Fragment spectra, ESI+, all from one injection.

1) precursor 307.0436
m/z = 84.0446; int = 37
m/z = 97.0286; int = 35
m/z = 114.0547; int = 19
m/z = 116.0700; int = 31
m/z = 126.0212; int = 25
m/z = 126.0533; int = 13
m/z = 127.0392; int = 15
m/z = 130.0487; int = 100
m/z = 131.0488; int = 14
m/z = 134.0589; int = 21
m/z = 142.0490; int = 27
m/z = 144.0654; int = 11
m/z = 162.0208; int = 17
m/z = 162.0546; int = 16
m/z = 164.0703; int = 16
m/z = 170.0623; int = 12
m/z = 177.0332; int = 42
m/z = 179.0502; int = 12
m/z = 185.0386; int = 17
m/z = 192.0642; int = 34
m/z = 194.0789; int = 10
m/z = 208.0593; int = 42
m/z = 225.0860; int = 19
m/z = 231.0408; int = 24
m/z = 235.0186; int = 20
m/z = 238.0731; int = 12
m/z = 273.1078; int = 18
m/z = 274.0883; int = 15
Fragments with one fitting formula: 144.0654 C6H10NO3+, 142.0490 C6H8NO3+, 127.0392 C6H7O3+, 116.0700 C5H10NO2+, 114.0547 C5H8NO2+, 97.0286 C5H5O2+, 84.0446 C4H6NO+. Often a marker: 84.0446 (glutamate or glutamine fragment); isomers are possible. No formula scored well. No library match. Eluted at 17 s.

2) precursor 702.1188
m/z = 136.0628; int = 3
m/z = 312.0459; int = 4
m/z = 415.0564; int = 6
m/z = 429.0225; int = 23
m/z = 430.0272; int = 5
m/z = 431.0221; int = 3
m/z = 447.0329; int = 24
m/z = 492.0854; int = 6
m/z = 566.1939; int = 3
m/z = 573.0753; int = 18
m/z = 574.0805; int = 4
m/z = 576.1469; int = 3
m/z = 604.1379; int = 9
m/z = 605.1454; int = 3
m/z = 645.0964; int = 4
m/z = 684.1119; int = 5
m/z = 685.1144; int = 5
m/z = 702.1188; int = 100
Precursor loses H3PO4 to 604.1379, C5H7NO3 to 573.0753. Ranked ion formulas (unconfirmed): C31H29NO16P+ (score 0.17, explains 92%). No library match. Eluted at 45 s.

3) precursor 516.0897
m/z = 97.0285; int = 6; assignment = C5H5O2+
m/z = 136.0618; int = 100; assignment = C5H6N5+
m/z = 137.0627; int = 7
m/z = 330.0561; int = 5
m/z = 344.0202; int = 4
m/z = 348.0731; int = 3
m/z = 397.0480; int = 5
m/z = 411.0129; int = 5
m/z = 415.0576; int = 3
m/z = 429.0212; int = 8
m/z = 447.0315; int = 10; assignment = C10H17N4O12P2+ loss of C4H7N
m/z = 502.0738; int = 5; assignment = C13H22N5O12P2+ loss of CH2
Ion C14H24N5O12P2+, likely [M+H]+ of C14H23N5O12P2; structure open. Eluted at 46 s.
Candidates for C14H23N5O12P2 [M+H]+, with the chance of each: CC(O)C(O)COP(=O)(O)OP(=O)(O)OCC1OC(n2cnc3c(N)ncnc32)C(O)C1O (50%); something else (50%)

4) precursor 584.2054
m/z = 147.0571; int = 32
m/z = 149.0728; int = 18
m/z = 177.0322; int = 20
m/z = 181.0465; int = 8; assignment = C5H13N2OS2+
m/z = 202.1076; int = 4
m/z = 209.0024; int = 7; assignment = C4H5N2O8+
m/z = 231.0441; int = 36
m/z = 232.0480; int = 5
m/z = 254.0592; int = 12
m/z = 288.0705; int = 5
m/z = 293.0980; int = 8
m/z = 296.0723; int = 7
m/z = 307.0890; int = 5
m/z = 308.0756; int = 6
m/z = 325.0990; int = 100
m/z = 326.1035; int = 19
m/z = 327.0981; int = 10; assignment = C18H19N2S2+
m/z = 379.1138; int = 15; assignment = C18H23N2O3S2+
m/z = 391.1128; int = 5
m/z = 436.1336; int = 16; assignment = C20H26N3O4S2+
m/z = 437.1501; int = 21
m/z = 454.1406; int = 39; assignment = C15H28N5O7S2+
m/z = 455.1486; int = 6
m/z = 456.1345; int = 5
m/z = 509.1729; int = 7; assignment = C19H33N4O8S2+ loss of C2H5NO2
m/z = 558.0182; int = 8
m/z = 566.1981; int = 15
m/z = 584.2086; int = 8; assignment = C21H38N5O10S2+ precursor
Ion formula probably C21H38N5O10S2+. Eluted at 105 s.

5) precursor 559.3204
m/z = 112.0852; int = 3
m/z = 114.0538; int = 4; assignment = C5H8NO2+
m/z = 115.0845; int = 5
m/z = 136.0629; int = 3
m/z = 157.0999; int = 2; assignment = C12H13+
m/z = 185.0920; int = 10; assignment = C8H13N2O3+
m/z = 186.1200; int = 5
m/z = 211.1178; int = 34
m/z = 212.1219; int = 2
m/z = 219.1341; int = 4
m/z = 225.1738; int = 5
m/z = 281.1600; int = 2; assignment = C13H21N4O3+
m/z = 313.1985; int = 6
m/z = 324.1652; int = 6
m/z = 324.2023; int = 3; assignment = C15H26N5O3+
m/z = 341.1944; int = 18
m/z = 342.1946; int = 3
m/z = 358.2038; int = 4; assignment = C10H28N7O7+
m/z = 359.2030; int = 3; assignment = C14H27N6O5+
m/z = 375.2360; int = 3
m/z = 426.2802; int = 6
m/z = 427.2913; int = 2
m/z = 454.2816; int = 6
m/z = 472.2872; int = 8; assignment = C20H38N7O6+ loss of C3H5NO2
m/z = 473.2955; int = 2
m/z = 497.3228; int = 2
m/z = 541.3113; int = 6
m/z = 559.3195; int = 100; assignment = C23H43N8O8+ precursor
Ion C23H43N8O8+, likely [M+H]+ of C23H42N8O8; structure open. Eluted at 138 s.

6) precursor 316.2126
m/z = 81.0700; int = 13; assignment = C6H9+
m/z = 84.0800; int = 7; assignment = C5H10N+
m/z = 95.0851; int = 6; assignment = C7H11+
m/z = 102.0911; int = 100; assignment = C5H12NO+
m/z = 103.0935; int = 6
m/z = 115.0385; int = 9; assignment = C5H7O3+
m/z = 123.1160; int = 41; assignment = C9H15+
m/z = 128.1037; int = 6
m/z = 136.0633; int = 15
m/z = 137.0438; int = 5; assignment = C4H9O5+
m/z = 184.1704; int = 6
m/z = 316.2138; int = 22; assignment = C16H30NO5+ precursor
Ion C16H30NO5+, likely [M+H]+ of C16H29NO5; structure open. Class: Fatty Acyls. Eluted at 144 s.
Candidates for C16H29NO5 [M+H]+, with the chance of each: COC(=O)CCC(=O)OCCN1C(C)(C)CC(O)CC1(C)C (11%); CC1(C)CC(OC(=O)CCCC(=O)O)CC(C)(C)N1CCO (in silico) (3%); COC(=O)CCC(=O)OC1CC(C)(C)N(CCO)C(C)(C)C1 (in silico) (3%); something else (83%)

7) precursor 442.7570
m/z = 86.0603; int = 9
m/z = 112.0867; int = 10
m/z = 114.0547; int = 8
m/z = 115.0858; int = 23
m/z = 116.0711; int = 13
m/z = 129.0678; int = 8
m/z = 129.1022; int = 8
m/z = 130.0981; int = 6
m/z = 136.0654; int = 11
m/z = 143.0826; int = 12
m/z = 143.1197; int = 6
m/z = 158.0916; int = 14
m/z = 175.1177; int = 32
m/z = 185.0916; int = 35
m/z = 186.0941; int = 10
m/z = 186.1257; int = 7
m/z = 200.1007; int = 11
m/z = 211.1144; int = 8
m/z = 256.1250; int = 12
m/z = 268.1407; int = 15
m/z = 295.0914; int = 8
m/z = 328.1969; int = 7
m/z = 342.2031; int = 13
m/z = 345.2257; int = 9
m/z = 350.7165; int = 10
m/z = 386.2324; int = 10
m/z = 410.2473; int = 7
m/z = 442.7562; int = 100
Fragments with one fitting formula: 158.0916 C6H12N3O2+, 129.1022 C6H13N2O+, 115.0858 C5H11N2O+, 114.0547 C5H8NO2+, 112.0867 C5H10N3+, 86.0603 C4H8NO+. No formula scored well. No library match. Eluted at 146 s.

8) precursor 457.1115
m/z = 98.9857; int = 7
m/z = 99.0455; int = 5
m/z = 110.0692; int = 8
m/z = 117.0545; int = 7; assignment = C5H9O3+
m/z = 129.1049; int = 5
m/z = 136.0606; int = 14; assignment = C4H10NO4+
m/z = 147.0986; int = 5
m/z = 200.0785; int = 6; assignment = C4H15N3O4P+
m/z = 208.1076; int = 5; assignment = C10H14N3O2+
m/z = 216.0777; int = 7; assignment = C9H15NO3P+
m/z = 227.1190; int = 6
m/z = 243.0871; int = 100; assignment = C12H11N4O2+ (*n1c2nc(=O)nc(O)c-2nc2cc(C)c(C)cc21)
m/z = 244.0883; int = 13
m/z = 285.1005; int = 5
m/z = 341.1262; int = 20; assignment = C15H22N2O5P+
m/z = 359.1349; int = 80; assignment = C17H19N4O5+ (*CC(O)C(O)C(O)Cn1c2nc(=O)nc(O)c-2nc2cc(C)c(C)cc21)
m/z = 360.1414; int = 20; assignment = C17H20N4O5+•
m/z = 377.1461; int = 10
m/z = 396.0947; int = 11; assignment = C16H19N3O7P+ loss of CH3NO2
m/z = 397.0261; int = 5
m/z = 397.0778; int = 10; assignment = C16H18N2O8P+ loss of CH4N2O
m/z = 414.1038; int = 19; assignment = C16H21N3O8P+ loss of HNCO
m/z = 415.0992; int = 7; assignment = C15H20N4O8P+ loss of C2H2O
m/z = 421.0865; int = 7
m/z = 439.1020; int = 55
m/z = 440.1074; int = 8
m/z = 457.1105; int = 23; assignment = C17H22N4O9P+ precursor
Likely flavin mononucleotide, Cc1cc2nc3c(O)nc(=O)nc-3n(CC(O)C(O)C(O)COP(=O)(O)O)c2cc1C (C17H21N4O9P, [M+H]+). Class: Pteridines and derivatives. Eluted at 151 s.
Candidates for C17H21N4O9P [M+H]+, with the chance of each: flavin mononucleotide, Cc1cc2nc3c(O)nc(=O)nc-3n(CC(O)C(O)C(O)COP(=O)(O)O)c2cc1C (86%); Cc1cc2nc3c(=O)[nH]c(=O)nc-3n(CC(O)C(OP(=O)(O)O)C(O)CO)c2cc1C (3%); something else (11%)

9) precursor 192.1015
m/z = 106.0641; int = 8; assignment = C7H8N+ loss of C4H6O2
m/z = 107.0490; int = 6; assignment = C7H7O+ loss of C4H7NO
m/z = 107.0719; int = 8; assignment = C7H9N+•
m/z = 108.0823; int = 19
m/z = 122.0594; int = 17; assignment = C7H8NO+ loss of C4H6O
m/z = 132.0820; int = 6
m/z = 134.0604; int = 38; assignment = C8H8NO+ loss of C3H6O
m/z = 135.0441; int = 8; assignment = C8H7O2+ loss of C3H7N
m/z = 139.0602; int = 5
m/z = 150.0910; int = 50; assignment = C9H12NO+ loss of C2H2O
m/z = 151.0933; int = 4
m/z = 164.0688; int = 4
m/z = 174.0809; int = 4
m/z = 181.0736; int = 29
m/z = 182.0786; int = 4
m/z = 192.1007; int = 100; assignment = C11H14NO2+ precursor
Ion formula C11H14NO2+; adduct and structure open. A better scan would help confirm this. Eluted at 152 s.

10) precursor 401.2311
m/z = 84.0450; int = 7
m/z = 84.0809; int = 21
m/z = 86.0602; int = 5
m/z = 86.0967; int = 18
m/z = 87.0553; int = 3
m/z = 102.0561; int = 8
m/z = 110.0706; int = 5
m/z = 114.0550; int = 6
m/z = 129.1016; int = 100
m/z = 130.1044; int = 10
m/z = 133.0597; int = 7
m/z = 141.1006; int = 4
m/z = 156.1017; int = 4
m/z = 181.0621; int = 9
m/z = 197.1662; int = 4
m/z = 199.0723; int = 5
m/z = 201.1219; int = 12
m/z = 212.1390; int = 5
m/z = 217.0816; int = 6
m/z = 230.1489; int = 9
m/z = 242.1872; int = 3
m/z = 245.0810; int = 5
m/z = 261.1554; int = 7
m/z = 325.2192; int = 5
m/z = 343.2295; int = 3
Fragments with one fitting formula: 129.1016 C6H13N2O+, 114.0550 C5H8NO2+, 86.0967 C5H12N+, 84.0809 C5H10N+. Often a marker: 86.0967 (leucine or isoleucine immonium), 84.0809 (lysine or pipecolate immonium); isomers are possible. No formula scored well. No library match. Eluted at 161 s.

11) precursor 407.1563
m/z = 170.0720; int = 4
m/z = 202.0971; int = 20; assignment = C11H12N3O+
m/z = 209.0918; int = 3
m/z = 228.0795; int = 4
m/z = 230.1400; int = 4
m/z = 241.0725; int = 18; assignment = C14H11NO3+•
m/z = 242.0787; int = 7
m/z = 243.0865; int = 4
m/z = 244.0868; int = 3
m/z = 246.0843; int = 8
m/z = 273.0970; int = 100
m/z = 274.1026; int = 13
m/z = 389.1468; int = 3
m/z = 407.1562; int = 33; assignment = C18H23N4O7+ precursor
Ion C18H23N4O7+, likely [M+H]+ of C18H22N4O7; structure open. Eluted at 164 s.
Candidates for C18H22N4O7 [M+H]+, with the chance of each: COCc1cc2c(cc1C)nc1c(=O)[nH]c(=O)nc-1n2CC(O)C(O)C(O)CO (in silico) (7%); Cc1cc2nc3c(=O)[nH]c(=O)nc-3n(CC(O)C(O)C(O)CO)c2c(CO)c1C (5%); something else (88%)

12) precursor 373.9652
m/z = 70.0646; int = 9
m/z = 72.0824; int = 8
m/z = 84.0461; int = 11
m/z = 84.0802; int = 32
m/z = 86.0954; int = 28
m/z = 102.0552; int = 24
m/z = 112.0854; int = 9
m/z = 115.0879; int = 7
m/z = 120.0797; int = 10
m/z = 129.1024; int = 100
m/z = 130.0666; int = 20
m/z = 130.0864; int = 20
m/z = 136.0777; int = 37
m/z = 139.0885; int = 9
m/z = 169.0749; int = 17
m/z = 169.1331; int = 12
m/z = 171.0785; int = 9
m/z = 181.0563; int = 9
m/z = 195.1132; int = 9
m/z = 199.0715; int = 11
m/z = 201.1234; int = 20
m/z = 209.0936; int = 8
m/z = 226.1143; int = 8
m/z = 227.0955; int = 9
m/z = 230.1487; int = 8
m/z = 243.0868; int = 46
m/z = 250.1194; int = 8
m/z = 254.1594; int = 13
Fragments with one fitting formula: 169.1331 C9H17N2O+, 130.0864 C6H12NO2+, 129.1024 C6H13N2O+, 120.0797 C8H10N+, 102.0552 C4H8NO2+, 86.0954 C5H12N+, 84.0802 C5H10N+, 70.0646 C4H8N+. Often a marker: 86.0954 (leucine or isoleucine immonium), 84.0802 (lysine or pipecolate immonium); isomers are possible. No formula scored well. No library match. Eluted at 171 s.

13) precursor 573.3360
m/z = 86.0954; int = 2; assignment = C5H12N+
m/z = 112.0871; int = 2; assignment = C5H10N3+
m/z = 113.0689; int = 1
m/z = 115.0867; int = 4; assignment = C5H11N2O+
m/z = 129.1007; int = 2
m/z = 157.0955; int = 2
m/z = 185.0919; int = 9; assignment = C8H13N2O3+
m/z = 186.1225; int = 2; assignment = C8H16N3O2+
m/z = 202.1187; int = 2; assignment = C8H16N3O3+
m/z = 211.1182; int = 28; assignment = C9H15N4O2+
m/z = 212.1237; int = 3
m/z = 225.1710; int = 3; assignment = C11H21N4O+
m/z = 233.1500; int = 3; assignment = C11H17N6+
m/z = 282.1538; int = 1
m/z = 313.1971; int = 3
m/z = 324.1681; int = 5; assignment = C16H24N2O5+•
m/z = 325.1682; int = 1
m/z = 341.1917; int = 13
m/z = 342.1946; int = 3
m/z = 372.2279; int = 5; assignment = C21H30N3O3+
m/z = 389.2531; int = 1
m/z = 409.2580; int = 2
m/z = 412.2546; int = 1; assignment = C19H34N5O5+
m/z = 426.2845; int = 1
m/z = 437.2483; int = 2; assignment = C20H33N6O5+
m/z = 454.2834; int = 1
m/z = 555.3230; int = 3; assignment = C24H43N8O7+ loss of H2O
m/z = 573.3356; int = 100; assignment = C24H45N8O8+ precursor
Ion C24H45N8O8+, likely [M+H]+ of C24H44N8O8; structure open. Eluted at 171 s.

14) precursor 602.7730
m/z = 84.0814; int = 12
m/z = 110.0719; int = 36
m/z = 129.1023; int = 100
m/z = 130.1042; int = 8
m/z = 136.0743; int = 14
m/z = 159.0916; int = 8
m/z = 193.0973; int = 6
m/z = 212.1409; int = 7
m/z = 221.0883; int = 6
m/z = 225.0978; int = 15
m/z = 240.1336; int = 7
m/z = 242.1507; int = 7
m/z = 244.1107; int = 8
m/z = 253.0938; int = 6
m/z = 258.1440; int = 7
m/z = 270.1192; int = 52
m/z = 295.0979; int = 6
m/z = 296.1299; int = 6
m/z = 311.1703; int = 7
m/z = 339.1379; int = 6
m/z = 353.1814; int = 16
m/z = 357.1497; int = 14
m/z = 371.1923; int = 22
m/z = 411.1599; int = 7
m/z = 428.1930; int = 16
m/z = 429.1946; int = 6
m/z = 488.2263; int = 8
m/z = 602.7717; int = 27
Fragments with one fitting formula: 159.0916 C10H11N2+, 129.1023 C6H13N2O+. No formula scored well. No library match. Eluted at 174 s.

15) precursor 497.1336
m/z = 76.0221; int = 9; assignment = C2H6NS+
m/z = 116.0165; int = 4; assignment = C4H6NOS+
m/z = 120.0430; int = 3
m/z = 129.1012; int = 3
m/z = 130.0493; int = 100; assignment = C5H8NO3+
m/z = 131.0571; int = 4
m/z = 142.0314; int = 8; assignment = C6H8NOS+
m/z = 145.0611; int = 4
m/z = 148.0385; int = 57; assignment = C8H6NO2+
m/z = 149.0427; int = 8
m/z = 162.0219; int = 11; assignment = C5H8NO3S+
m/z = 170.0255; int = 7
m/z = 172.0600; int = 46; assignment = C7H10NO4+
m/z = 173.0600; int = 4; assignment = C11H9O2+
m/z = 179.0480; int = 19
m/z = 179.0763; int = 4
m/z = 189.0320; int = 10
m/z = 215.0457; int = 5
m/z = 229.0635; int = 14
m/z = 233.0605; int = 7; assignment = C4H13N2O9+
m/z = 245.0591; int = 4
m/z = 247.0741; int = 26
m/z = 248.0781; int = 3
m/z = 257.0590; int = 6
m/z = 275.0681; int = 32
m/z = 276.0699; int = 4
m/z = 282.0866; int = 7; assignment = C15H12N3O3+
m/z = 350.0999; int = 3
Ion C20H25N4O9S+, likely [M+H]+ of C20H24N4O9S; structure open. Class: Carboxylic acids and derivatives. Eluted at 177 s.
Candidates for C20H24N4O9S [M+H]+, with the chance of each: CC(=O)NC(CCC(=O)NC(CSC(=O)c1ccccc1NC=O)C(=O)NCC(=O)O)C(=O)O (in silico) (10%); something else (90%)

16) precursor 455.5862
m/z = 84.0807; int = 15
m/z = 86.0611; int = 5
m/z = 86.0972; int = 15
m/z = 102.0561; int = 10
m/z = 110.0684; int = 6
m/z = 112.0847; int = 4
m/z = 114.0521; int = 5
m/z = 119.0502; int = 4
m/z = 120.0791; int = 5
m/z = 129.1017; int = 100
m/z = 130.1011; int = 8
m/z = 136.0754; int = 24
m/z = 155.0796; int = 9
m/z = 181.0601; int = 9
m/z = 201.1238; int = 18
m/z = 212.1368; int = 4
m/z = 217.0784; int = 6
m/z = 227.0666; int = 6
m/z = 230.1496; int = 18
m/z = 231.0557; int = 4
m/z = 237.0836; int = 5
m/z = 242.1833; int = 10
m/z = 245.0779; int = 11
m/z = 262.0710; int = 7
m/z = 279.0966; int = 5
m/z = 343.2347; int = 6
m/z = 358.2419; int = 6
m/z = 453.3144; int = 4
Fragments with one fitting formula: 136.0754 C8H10NO+, 129.1017 C6H13N2O+, 84.0807 C5H10N+. Often a marker: 136.0754 (tyrosine immonium), 84.0807 (lysine or pipecolate immonium); isomers are possible. No formula scored well. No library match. Eluted at 181 s.

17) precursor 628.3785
m/z = 114.0547; int = 1
m/z = 142.0973; int = 1; assignment = C6H12N3O+
m/z = 158.0907; int = 2
m/z = 171.0757; int = 9; assignment = C7H11N2O3+
m/z = 175.1184; int = 10; assignment = C6H15N4O2+
m/z = 176.1219; int = 1
m/z = 185.1628; int = 2
m/z = 213.1598; int = 2; assignment = C11H21N2O2+
m/z = 214.1177; int = 9; assignment = C9H16N3O3+
m/z = 242.1134; int = 30
m/z = 243.1163; int = 4
m/z = 257.1605; int = 7; assignment = C11H21N4O3+
m/z = 274.1888; int = 1
m/z = 327.2038; int = 1; assignment = C16H23N8+
m/z = 337.1938; int = 1
m/z = 355.1973; int = 10; assignment = C16H27N4O5+
m/z = 356.2020; int = 2
m/z = 370.2434; int = 3
m/z = 454.2678; int = 1
m/z = 586.3548; int = 1
m/z = 610.3679; int = 1
m/z = 628.3773; int = 100; assignment = C27H50N9O8+ precursor
Ion C27H50N9O8+, likely [M+H]+ of C27H49N9O8; structure open. Class: Carboxylic acids and derivatives. Eluted at 182 s.

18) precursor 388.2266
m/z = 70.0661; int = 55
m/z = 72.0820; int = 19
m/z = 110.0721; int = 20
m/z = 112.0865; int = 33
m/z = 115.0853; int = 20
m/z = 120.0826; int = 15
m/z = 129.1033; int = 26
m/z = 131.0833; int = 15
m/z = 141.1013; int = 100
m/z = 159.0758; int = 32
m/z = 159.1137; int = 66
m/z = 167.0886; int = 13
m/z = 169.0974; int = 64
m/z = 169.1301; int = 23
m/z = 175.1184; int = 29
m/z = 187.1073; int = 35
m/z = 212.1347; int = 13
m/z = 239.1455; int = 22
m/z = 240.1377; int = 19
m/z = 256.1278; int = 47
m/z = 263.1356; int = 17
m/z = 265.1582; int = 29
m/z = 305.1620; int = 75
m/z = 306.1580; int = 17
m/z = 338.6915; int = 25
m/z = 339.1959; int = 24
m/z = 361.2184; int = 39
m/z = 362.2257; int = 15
Fragments with one fitting formula: 159.0758 C6H11N2O3+, 112.0865 C5H10N3+. No formula scored well. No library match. Eluted at 184 s.

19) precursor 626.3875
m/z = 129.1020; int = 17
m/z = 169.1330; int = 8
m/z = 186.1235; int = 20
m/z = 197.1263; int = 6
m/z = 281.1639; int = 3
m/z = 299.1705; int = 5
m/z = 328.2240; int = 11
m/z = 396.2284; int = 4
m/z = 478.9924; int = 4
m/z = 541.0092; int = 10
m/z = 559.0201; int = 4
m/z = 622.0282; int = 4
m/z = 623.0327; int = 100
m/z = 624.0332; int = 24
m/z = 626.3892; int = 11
Ion C29H52N7O8+, likely [M+H]+ of C29H51N7O8; structure open. Some main peaks are unassigned, so the spectrum may be mixed. Eluted at 186 s.

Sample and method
Sample origin: Mus musculus
MS platform: impact
Method: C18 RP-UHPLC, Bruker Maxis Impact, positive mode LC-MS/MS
